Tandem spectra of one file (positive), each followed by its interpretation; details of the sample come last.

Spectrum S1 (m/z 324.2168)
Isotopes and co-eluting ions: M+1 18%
Abundant: 149.0232 [C8H5O3+]
Less abundant: 205.0856 / 217.8955
Low abundance: 80.9478
ID: C18H30NO4+; most likely C18H26O4 as [M+NH4]+. No structure assigned. Retention time: 7.3 min. Energy setting: 30.
Structure candidates for C18H26O4 [M+NH4]+, most likely first: 1-O-butyl 2-O-hexyl benzene-1,2-dicarboxylate, CCCCCCOC(=O)c1ccccc1C(=O)OCCCC (0.12); none of these (0.88)

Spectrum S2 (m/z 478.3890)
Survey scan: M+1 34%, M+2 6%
Abundant: 88.1121 [C5H14N+]
Low abundance: 71.0856 [C5H11+] / 217.9038
ID: Ion formula probably C29H52NO4+. Retention time: 7.2 min. Energy setting: 30.

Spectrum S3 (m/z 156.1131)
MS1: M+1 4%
Abundant: 111.0916 [C6H11N2+ loss of CH3NO]
Less abundant: 84.0808 [C5H10N+ loss of C2H4N2O] / 112.0755 [C6H10NO+ loss of CH4N2] / 156.1131 [C7H14N3O+ precursor]
ID: C7H14N3O+; most likely C7H13N3O as [M+H]+. No structure assigned. Retention time: 7.3 min. Energy setting: 30.

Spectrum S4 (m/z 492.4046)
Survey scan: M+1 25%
Abundant: 102.1278 [C6H16N+]
Less abundant: 85.1012 [C6H13+]
Low abundance: 80.9478 / 218.9899 / 301.7979
ID: Ion formula probably C30H54NO4+. Retention time: 7.3 min. Energy setting: 30.

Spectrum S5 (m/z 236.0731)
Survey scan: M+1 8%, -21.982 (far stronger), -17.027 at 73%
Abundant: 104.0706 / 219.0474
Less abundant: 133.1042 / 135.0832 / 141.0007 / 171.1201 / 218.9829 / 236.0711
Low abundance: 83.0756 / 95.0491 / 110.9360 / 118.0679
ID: Precursor loses NH3 to 219.0474. Fragments with one fitting formula: 104.0706 C4H10NO2+. No formula scored well. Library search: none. Retention time: 7.3 min. Energy setting: 30.

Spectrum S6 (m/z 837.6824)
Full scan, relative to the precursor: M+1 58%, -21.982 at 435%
Abundant: 86.0964 [C5H12N+] / 146.9817 [C2H5NaO4P+] / 654.6151 [C42H81NNaO2+] / 778.6078 [C44H86NNaO6P+ loss of C3H9N] / 837.6810 [C47H95N2NaO6P+ precursor]
Low abundance: 71.0730 / 614.6269 / 654.5141 / 654.7416
ID: Likely the lipid SM 42:1;O2 (C47H95N2O6P, [M+Na]+). Retention time: 7.3 min. Energy setting: 30.

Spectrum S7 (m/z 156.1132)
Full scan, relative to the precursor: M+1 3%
Abundant: 111.0916 [C6H11N2+ loss of CH3NO]
Less abundant: 84.0807 [C5H10N+ loss of C2H4N2O] / 112.0757 [C6H10NO+ loss of CH4N2] / 156.1131 [C7H14N3O+ precursor]
ID: C7H14N3O+; most likely C7H13N3O as [M+H]+. No structure assigned. Retention time: 7.3 min. Energy setting: 30.

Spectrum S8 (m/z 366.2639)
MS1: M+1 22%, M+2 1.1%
Abundant: 88.1121 [C5H14N+]
Less abundant: 71.0856 [C5H11+]
ID: Ion formula probably C21H36NO4+. Retention time: 7.3 min. Energy setting: 30.

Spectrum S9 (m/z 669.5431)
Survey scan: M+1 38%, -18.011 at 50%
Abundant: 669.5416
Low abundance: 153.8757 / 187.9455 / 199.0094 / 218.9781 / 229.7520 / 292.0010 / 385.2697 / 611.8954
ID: Likely inorganic or metal-containing ion. Retention time: 7.3 min. Energy setting: 30.

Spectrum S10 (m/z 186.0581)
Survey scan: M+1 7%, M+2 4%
Abundant: 186.0580 [C8H12NO2S+ precursor]
Less abundant: 106.0651 [C7H8N+ loss of CH4O2S]
Low abundance: 93.0572 [C6H7N+•] / 168.0476 [C8H10NOS+ loss of H2O]
ID: Ion formula probably C8H12NO2S+. This spectrum alone may not be enough to confirm it. Retention time: 7.3 min. Energy setting: 30.

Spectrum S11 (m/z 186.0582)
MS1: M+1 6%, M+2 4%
Abundant: 186.0580 [C8H12NO2S+ precursor]
Less abundant: 106.0651 [C7H8N+ loss of CH4O2S]
Low abundance: 93.0574 [C6H7N+•] / 168.0475 [C8H10NOS+ loss of H2O]
ID: Ion formula probably C8H12NO2S+. This spectrum alone may not be enough to confirm it. Retention time: 7.3 min. Energy setting: 30.

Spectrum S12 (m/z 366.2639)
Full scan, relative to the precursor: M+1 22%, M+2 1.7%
Abundant: 88.1121 [C5H14N+]
Less abundant: 71.0855 [C5H11+]
ID: Ion formula probably C21H36NO4+. Retention time: 7.3 min. Energy setting: 30.

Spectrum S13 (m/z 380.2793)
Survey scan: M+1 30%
Abundant: 102.1277 [C6H16N+]
Less abundant: 85.1010 [C6H13+]
ID: Ion formula probably C22H38NO4+. Retention time: 7.3 min. Energy setting: 30.

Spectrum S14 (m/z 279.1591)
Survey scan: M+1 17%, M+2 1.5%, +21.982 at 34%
Abundant: 149.0233 [C8H5O3+]
Low abundance: 205.0855
ID: [M+H]+ of C16H22O4; a weak lead is Dibutyl phthalate, CCCCOC(=O)c1ccccc1C(=O)OCCCC or something close to it. Retention time: 7.3 min. Energy setting: 30.
Structure candidates for C16H22O4 [M+H]+, most likely first: Dibutyl phthalate, CCCCOC(=O)c1ccccc1C(=O)OCCCC (0.44); Diisobutyl phthalate, CC(C)COC(=O)c1ccccc1C(=O)OCC(C)C (0.05); Octyl hydrogen phthalate, CCCCCCCCOC(=O)c1ccccc1C(=O)O (0.05); none of these (0.46)

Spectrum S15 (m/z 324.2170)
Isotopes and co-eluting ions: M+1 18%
Abundant: 149.0232 [C8H5O3+]
Less abundant: 205.0863 / 213.1504 [C15H19N+•] / 213.1758
Low abundance: 80.9478 / 280.9378
ID: C18H30NO4+; most likely C18H26O4 as [M+NH4]+. No structure assigned. Likely class: Benzene and substituted derivatives. Retention time: 7.3 min. Energy setting: 30.
Structure candidates for C18H26O4 [M+NH4]+, most likely first: 1-O-butyl 2-O-hexyl benzene-1,2-dicarboxylate, CCCCCCOC(=O)c1ccccc1C(=O)OCCCC (0.12); none of these (0.88)

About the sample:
Organism: Homo sapiens
Instrument: Thermo Q Exactive HF hybrid Orbitrap
Study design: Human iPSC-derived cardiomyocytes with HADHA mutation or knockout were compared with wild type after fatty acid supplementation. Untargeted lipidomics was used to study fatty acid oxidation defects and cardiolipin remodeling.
Time: 12 days
Mass range: lowmz
Treatment: fatty acid supplementation
Material: iPSC-derived cardiomyocytes
Method: reversed phase C18, positive mode
Genotype: wild type
Project: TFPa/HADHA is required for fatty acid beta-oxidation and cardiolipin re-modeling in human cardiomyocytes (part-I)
